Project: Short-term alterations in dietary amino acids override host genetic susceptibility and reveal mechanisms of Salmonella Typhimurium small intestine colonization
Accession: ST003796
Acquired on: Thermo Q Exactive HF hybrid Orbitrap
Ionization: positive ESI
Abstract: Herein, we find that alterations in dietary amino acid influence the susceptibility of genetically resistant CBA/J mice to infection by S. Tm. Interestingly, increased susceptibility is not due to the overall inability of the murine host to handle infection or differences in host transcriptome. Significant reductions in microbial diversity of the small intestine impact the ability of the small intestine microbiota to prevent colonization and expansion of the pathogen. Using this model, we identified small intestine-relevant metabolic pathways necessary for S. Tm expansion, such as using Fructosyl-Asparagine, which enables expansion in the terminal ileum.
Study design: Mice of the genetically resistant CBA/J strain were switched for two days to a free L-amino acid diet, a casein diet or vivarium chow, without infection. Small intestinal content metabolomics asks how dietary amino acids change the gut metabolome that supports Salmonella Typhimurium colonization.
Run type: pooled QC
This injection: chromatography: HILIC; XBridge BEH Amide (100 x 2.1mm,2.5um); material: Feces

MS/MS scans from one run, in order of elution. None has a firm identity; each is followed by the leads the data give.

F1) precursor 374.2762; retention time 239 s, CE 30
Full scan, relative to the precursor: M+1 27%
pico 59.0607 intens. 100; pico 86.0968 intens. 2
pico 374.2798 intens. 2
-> By mass alone: 59.0607 C2H7N2+. Candidate ion formulas, none certain: C17H36N5O4+ (score 0.69, explains 80%). Top candidate: [M+H]+ of C17H35N5O4.

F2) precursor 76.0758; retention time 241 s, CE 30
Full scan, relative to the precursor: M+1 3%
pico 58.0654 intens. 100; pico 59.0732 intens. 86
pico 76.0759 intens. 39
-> Likely Trimethylamine N-oxide, C[N+](C)(C)[O-] (C3H9NO, [M+H]+). Likely class: Organonitrogen compounds. (p = 0.77).
Peak assignments: 76.0759 C3H10NO+ precursor; 58.0654 C3H8N+ (loss of H2O)
Chance of each structure for C3H9NO [M+H]+: Trimethylamine N-oxide, C[N+](C)(C)[O-]: 77%; other: 23%

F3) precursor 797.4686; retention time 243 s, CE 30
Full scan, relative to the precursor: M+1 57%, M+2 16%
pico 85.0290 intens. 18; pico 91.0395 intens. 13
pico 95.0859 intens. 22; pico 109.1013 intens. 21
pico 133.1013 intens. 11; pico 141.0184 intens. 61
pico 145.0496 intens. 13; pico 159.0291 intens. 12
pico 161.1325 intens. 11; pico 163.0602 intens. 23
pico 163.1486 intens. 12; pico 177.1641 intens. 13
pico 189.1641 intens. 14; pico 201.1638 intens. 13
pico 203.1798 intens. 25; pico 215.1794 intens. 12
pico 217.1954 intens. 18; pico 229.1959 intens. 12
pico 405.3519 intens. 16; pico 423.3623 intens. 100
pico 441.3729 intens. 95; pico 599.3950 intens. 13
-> [M+H]+ of C42H68O14; a weak lead is Soyasaponin III, CC1(C)CC(O)C2(C)CCC3(C)C(=CCC4C5(C)CCC(OC6OC(C(=O)O)C(O)C(O)C6OC6OC(CO)C(O)C(O)C6O)C(C)(CO)C5CCC43C)C2C1 or something close to it. (p = 0.52).
Peak assignments: 599.3950 C36H55O7+ (loss of C6H14O7); 441.3729 C30H49O2+; 423.3623 C30H47O+; 405.3519 C30H45+; 229.1959 C17H25+; 217.1954 C16H25+; 215.1794 C16H23+; 203.1798 C15H23+; 201.1638 C15H21+; 189.1641 C14H21+; 177.1641 C13H21+; 163.1486 C12H19+; 163.0602 C6H11O5+; 161.1325 C12H17+; 159.0291 C6H7O5+; 145.0496 C6H9O4+; 141.0184 C6H5O4+; 133.1013 C10H13+; 109.1013 C8H13+; 95.0859 C7H11+; 91.0395 C3H7O3+; 85.0290 C4H5O2+
Chance of each structure for C42H68O14 [M+H]+: Soyasaponin III, CC1(C)CC(O)C2(C)CCC3(C)C(=CCC4C5(C)CCC(OC6OC(C(=O)O)C(O)C(O)C6OC6OC(CO)C(O)C(O)C6O)C(C)(CO)C5CCC43C)C2C1: 29%; other: 71%

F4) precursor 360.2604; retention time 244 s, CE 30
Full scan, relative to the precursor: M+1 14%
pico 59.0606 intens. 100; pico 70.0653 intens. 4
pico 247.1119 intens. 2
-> By mass alone: 59.0606 C2H7N2+. Candidate ion formulas, none certain: C16H34N5O4+ (score 0.78, explains 78%). Top candidate: [M+H]+ of C16H33N5O4.

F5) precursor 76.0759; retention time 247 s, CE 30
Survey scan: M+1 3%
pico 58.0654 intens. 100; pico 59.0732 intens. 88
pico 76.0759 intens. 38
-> Likely Trimethylamine N-oxide, C[N+](C)(C)[O-] (C3H9NO, [M+H]+). Likely class: Organonitrogen compounds. (p = 0.90).
Peak assignments: 76.0759 C3H10NO+ precursor; 58.0654 C3H8N+ (loss of H2O)
Chance of each structure for C3H9NO [M+H]+: Trimethylamine N-oxide, C[N+](C)(C)[O-]: 90%; other: 10%

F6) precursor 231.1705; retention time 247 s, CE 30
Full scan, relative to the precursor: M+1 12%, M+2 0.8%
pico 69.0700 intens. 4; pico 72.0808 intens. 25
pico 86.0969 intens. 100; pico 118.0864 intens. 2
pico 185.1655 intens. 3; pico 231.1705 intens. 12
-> [M+H]+ of C11H22N2O3; a weak lead is H-Ile-Val-OH, CCC(C)C(N)C(=O)NC(C(=O)O)C(C)C or something close to it. (p = 0.52).
Peak assignments: 231.1705 C11H23N2O3+ precursor; 86.0969 C5H12N+ (loss of C6H11NO3); 72.0808 C4H10N+ (loss of C7H13NO3); 69.0700 C5H9+ (loss of C6H14N2O3)
Chance of each structure for C11H22N2O3 [M+H]+: H-Ile-Val-OH, CCC(C)C(N)C(=O)NC(C(=O)O)C(C)C: 52%; Leucylvaline, CC(C)CC(N)C(=O)NC(C(=O)O)C(C)C: 6%; other: 42%

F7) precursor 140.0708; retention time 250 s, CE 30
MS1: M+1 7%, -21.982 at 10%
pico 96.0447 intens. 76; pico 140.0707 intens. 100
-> Ion formula C7H10NO2+; adduct and structure open. A better scan would help confirm this. (p = 0.98).
Peak assignments: 140.0707 C7H10NO2+ precursor; 96.0447 C5H6NO+ (loss of C2H4O)

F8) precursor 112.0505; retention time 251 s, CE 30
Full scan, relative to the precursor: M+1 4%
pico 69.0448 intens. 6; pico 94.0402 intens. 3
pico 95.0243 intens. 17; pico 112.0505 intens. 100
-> Likely Cytosine, N=c1ccnc(O)[nH]1 or a close isomer (C4H5N3O, [M+H]+). (p = 0.74).
Peak assignments: 112.0505 C4H6N3O+ precursor; 95.0243 C4H3N2O+ (loss of NH3); 94.0402 C4H4N3+ (loss of H2O); 69.0448 C3H5N2+ (loss of HNCO)
Chance of each structure for C4H5N3O [M+H]+: Cytosine, N=c1ccnc(O)[nH]1: 22%; other: 78%

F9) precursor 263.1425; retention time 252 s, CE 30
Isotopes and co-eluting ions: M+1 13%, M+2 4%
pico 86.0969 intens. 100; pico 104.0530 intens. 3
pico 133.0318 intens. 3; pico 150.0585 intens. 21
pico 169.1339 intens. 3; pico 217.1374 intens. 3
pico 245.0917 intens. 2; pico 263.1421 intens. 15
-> Likely formula C11H22N2O3S ([M+H]+, ion C11H23N2O3S+). (p = 0.93).
Peak assignments: 263.1421 C11H23N2O3S+ precursor; 150.0585 C5H12NO2S+ (loss of C6H11NO); 86.0969 C5H12N+ (loss of C6H11NO3S)
Chance of each structure for C11H22N2O3S [M+H]+: Leu-met, CSCCC(NC(=O)C(N)CC(C)C)C(=O)O: 17%; H-Ile-Met-OH, CCC(C)C(N)C(=O)NC(CCSC)C(=O)O: 7%; other: 76%

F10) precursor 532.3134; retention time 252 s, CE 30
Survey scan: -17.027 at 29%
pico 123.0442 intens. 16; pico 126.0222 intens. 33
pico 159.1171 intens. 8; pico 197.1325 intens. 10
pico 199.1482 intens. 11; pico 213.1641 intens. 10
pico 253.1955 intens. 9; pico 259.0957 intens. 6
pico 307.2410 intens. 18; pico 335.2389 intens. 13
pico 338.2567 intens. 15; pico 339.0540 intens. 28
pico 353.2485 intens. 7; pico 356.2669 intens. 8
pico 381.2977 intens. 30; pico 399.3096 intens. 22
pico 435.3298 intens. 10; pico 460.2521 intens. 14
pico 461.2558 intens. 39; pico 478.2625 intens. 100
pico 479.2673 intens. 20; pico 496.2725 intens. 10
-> [M+NH4]+ of C26H43NO7S; a weak lead is CC(CCC(=O)NCCS(=O)(=O)O)C1CCC2C3C(O)CC4CC(=O)CCC4(C)C3CC(O)C12C or something close to it. The selected precursor is its M+1 isotope peak. (p = 0.66)

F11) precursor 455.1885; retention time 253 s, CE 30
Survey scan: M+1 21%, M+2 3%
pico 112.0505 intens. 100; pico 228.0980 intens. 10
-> Ion formula C18H27N6O8+; adduct and structure open. Likely class: Pyrimidine nucleosides. (p = 0.97).
Peak assignments: 228.0980 C9H14N3O4+; 112.0505 C4H6N3O+
Chance of each structure for C9H13N3O4 [2M+H]+: Deoxycytidine, N=c1ccn(C2CC(O)C(CO)O2)c(O)n1: 30%; CC1OC(n2ccc(N)nc2=O)C(O)C1O: 3%; other: 67%

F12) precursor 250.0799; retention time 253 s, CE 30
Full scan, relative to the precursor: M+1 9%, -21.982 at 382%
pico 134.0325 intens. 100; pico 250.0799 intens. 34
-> Likely formula C9H13N3O4 ([M+Na]+, ion C9H13N3NaO4+). (p = 0.74).
Peak assignments: 250.0799 C9H13N3NaO4+ precursor; 134.0325 C4H5N3NaO+ (loss of C5H8O3)
Chance of each structure for C9H13N3O4 [M+Na]+: Deoxycytidine, N=c1ccn(C2CC(O)C(CO)O2)c(O)n1: 33%; other: 67%

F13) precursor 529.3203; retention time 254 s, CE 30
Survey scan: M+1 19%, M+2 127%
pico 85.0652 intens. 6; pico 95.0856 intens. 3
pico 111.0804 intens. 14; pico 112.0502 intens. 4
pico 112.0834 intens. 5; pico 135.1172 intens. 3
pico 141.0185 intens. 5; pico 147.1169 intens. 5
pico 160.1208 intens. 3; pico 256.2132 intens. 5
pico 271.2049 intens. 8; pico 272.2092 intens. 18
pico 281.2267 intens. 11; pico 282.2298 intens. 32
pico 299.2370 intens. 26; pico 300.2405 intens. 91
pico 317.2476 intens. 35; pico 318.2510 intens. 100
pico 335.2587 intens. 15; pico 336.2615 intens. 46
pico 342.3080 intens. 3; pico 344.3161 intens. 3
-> By mass alone: 147.1169 C11H15+, 141.0185 C6H5O4+, 111.0804 C7H11O+, 85.0652 C5H9O+.

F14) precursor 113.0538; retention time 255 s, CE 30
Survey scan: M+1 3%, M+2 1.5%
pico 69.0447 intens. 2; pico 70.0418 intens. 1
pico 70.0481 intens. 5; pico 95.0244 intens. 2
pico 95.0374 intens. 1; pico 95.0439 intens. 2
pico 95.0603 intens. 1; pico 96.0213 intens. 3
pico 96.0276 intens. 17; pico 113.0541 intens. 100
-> Ion formula C4H6N3O+; adduct and structure open. The selected precursor is its M+1 isotope peak.

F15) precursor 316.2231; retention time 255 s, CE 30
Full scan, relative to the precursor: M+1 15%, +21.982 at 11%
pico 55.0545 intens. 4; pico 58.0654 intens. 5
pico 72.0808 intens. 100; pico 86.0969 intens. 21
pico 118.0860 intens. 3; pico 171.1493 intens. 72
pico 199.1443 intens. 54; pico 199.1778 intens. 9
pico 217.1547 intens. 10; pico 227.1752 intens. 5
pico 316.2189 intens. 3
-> Likely CC(C)C(N)C(=O)NC(C(=O)NC(C(=O)O)C(C)C)C(C)C or a close isomer (C15H29N3O4, [M+H]+). Likely class: Polypeptides. (p = 0.70).
Peak assignments: 227.1752 C12H23N2O2+ (loss of C3H7NO2); 217.1547 C10H21N2O3+ (loss of C5H9NO); 199.1443 C10H19N2O2+ (loss of C5H11NO2); 171.1493 C9H19N2O+ (loss of C6H11NO3); 86.0969 C5H12N+; 72.0808 C4H10N+; 58.0654 C3H8N+
Chance of each structure for C15H29N3O4 [M+H]+: CC(C)C(N)C(=O)NC(C(=O)NC(C(=O)O)C(C)C)C(C)C: 70%; other: 30%
